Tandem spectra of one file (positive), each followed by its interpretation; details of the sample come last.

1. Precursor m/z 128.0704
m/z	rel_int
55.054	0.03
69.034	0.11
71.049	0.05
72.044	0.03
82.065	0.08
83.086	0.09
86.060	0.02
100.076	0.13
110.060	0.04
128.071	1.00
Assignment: Likely formula C6H9NO2 ([M+H]+, ion C6H10NO2+). Estimated probability 0.85. RT = 289 s.
Annotated peaks: m/z 128.071 C6H10NO2+ (precursor); m/z 110.060 C6H8NO+; m/z 100.076 C5H10NO+; m/z 86.060 C4H8NO+; m/z 82.065 C5H8N+; m/z 72.044 C3H6NO+; m/z 71.049 C4H7O+; m/z 69.034 C4H5O+; m/z 55.054 C4H7+

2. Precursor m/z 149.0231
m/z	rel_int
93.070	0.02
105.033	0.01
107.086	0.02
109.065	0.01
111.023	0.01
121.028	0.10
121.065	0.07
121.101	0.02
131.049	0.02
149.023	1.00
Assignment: The ion is C8H5O3+. This scan alone may not settle the call. RT = 136 s

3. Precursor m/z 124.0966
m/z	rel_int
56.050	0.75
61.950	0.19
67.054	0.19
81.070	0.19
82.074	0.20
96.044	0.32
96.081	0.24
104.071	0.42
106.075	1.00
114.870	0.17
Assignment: No confident formula. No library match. RT = 256 s

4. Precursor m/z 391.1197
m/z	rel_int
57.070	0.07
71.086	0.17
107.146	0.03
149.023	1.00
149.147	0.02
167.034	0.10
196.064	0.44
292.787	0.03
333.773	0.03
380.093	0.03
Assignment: By mass alone: 71.086 C5H11+, 57.070 C4H9+. Ranked ion formulas (unconfirmed): C14H24N4O5PS+, score 0.25. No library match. RT = 103 s

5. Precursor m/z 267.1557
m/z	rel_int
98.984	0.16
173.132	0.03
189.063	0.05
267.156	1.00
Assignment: Ion formula probably C13H24NaO4+. Another ion of the same compound would help confirm this. Estimated probability 0.73. RT = 106 s.
Annotated peaks: m/z 267.156 C13H24NaO4+ (precursor); m/z 173.132 C13H17+

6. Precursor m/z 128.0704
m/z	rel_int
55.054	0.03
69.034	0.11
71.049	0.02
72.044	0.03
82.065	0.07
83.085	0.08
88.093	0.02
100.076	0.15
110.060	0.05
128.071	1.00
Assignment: Likely formula C6H9NO2 ([M+H]+, ion C6H10NO2+). Estimated probability 0.86. RT = 209 s.
Annotated peaks: m/z 128.071 C6H10NO2+ (precursor); m/z 110.060 C6H8NO+; m/z 100.076 C5H10NO+; m/z 82.065 C5H8N+; m/z 72.044 C3H6NO+; m/z 71.049 C4H7O+; m/z 69.034 C4H5O+; m/z 55.054 C4H7+

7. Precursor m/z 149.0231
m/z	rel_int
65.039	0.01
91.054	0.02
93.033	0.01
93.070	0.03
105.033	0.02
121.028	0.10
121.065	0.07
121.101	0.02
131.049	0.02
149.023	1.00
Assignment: Ion formula probably C8H5O3+. The call may need more than this one scan. RT = 216 s

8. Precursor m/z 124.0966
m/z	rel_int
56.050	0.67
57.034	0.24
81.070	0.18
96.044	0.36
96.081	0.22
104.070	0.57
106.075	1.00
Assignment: Ion formula probably C4H14NO3+. Another ion of the same compound would help confirm this. RT = 143 s

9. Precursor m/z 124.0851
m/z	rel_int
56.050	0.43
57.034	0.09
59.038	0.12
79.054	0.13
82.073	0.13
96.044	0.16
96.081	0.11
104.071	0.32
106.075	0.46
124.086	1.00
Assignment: Neutral losses: H2O to 106.075. By mass alone: 96.081 C6H10N+, 79.054 C6H7+, 56.050 C3H6N+. No confident formula. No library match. RT = 280 s

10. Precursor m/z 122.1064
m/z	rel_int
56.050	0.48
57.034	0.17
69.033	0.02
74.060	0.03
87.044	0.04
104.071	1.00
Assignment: No confident formula. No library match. RT = 278 s

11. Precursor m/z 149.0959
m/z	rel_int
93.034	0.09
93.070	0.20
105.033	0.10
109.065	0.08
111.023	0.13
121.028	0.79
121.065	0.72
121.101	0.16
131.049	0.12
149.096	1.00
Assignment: The ion is C10H13O+. Estimated probability 1.00. RT = 90 s.
Annotated peaks: m/z 149.096 C10H13O+ (precursor); m/z 121.101 C9H13+; m/z 121.065 C8H9O+; m/z 109.065 C7H9O+; m/z 105.033 C7H5O+; m/z 93.070 C7H9+; m/z 93.034 C6H5O+

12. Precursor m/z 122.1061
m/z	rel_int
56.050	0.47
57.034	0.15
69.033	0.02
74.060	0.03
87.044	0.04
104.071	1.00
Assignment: No confident formula. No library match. RT = 143 s

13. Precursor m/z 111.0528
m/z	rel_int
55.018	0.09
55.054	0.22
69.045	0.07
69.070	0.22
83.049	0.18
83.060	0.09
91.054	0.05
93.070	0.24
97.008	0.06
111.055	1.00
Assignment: By mass alone: 69.045 C3H5N2+. No confident formula. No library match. RT = 110 s

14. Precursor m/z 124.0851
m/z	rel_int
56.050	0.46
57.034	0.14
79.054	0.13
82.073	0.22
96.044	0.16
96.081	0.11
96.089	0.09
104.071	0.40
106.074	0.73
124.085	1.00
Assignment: Neutral losses: H2O to 106.074. By mass alone: 96.081 C6H10N+, 79.054 C6H7+, 56.050 C3H6N+. No confident formula. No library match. RT = 325 s

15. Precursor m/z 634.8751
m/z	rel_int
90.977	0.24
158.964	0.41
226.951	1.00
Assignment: Reads as inorganic or metal-containing ion. Estimated probability 0.80. RT = 109 s

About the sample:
Mass spectrometer: Q Exactive HF
Setting: river, Luxembourg monitoring
Extract: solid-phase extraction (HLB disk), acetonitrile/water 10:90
Method: LC-HRMS Q Exactive HF, positive mode
Material: river surface water
Project: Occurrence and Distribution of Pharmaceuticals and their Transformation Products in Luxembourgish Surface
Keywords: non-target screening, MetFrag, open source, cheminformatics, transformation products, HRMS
